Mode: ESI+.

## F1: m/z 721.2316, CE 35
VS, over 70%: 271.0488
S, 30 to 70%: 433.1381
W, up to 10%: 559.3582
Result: Ion formula probably C34H41O17+. This scan alone may not settle the call. Some main peaks are unassigned, so the spectrum may be mixed. Elutes at 52.0 min.

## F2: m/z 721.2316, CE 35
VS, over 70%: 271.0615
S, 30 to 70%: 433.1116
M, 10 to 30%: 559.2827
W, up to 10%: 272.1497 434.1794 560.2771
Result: Ion formula probably C34H41O17+. This scan alone may not settle the call. Elutes at 51.9 min.

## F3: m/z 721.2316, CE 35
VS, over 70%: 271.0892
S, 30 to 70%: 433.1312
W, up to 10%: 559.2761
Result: Ion formula probably C34H41O17+. This scan alone may not settle the call. Some main peaks are unassigned, so the spectrum may be mixed. Elutes at 51.9 min.

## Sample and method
Listed for the study as a whole: Petroselinum crispum, blank sample
MS platform: LTQ-FT (Thermo Fisher Scientific)
Sample: cultivar: Paramount; tissue: root; organism: Petroselinum crispum; treatment: cultivation shelf grown, 34S labeled
Study: LC-MS analysis of parsley
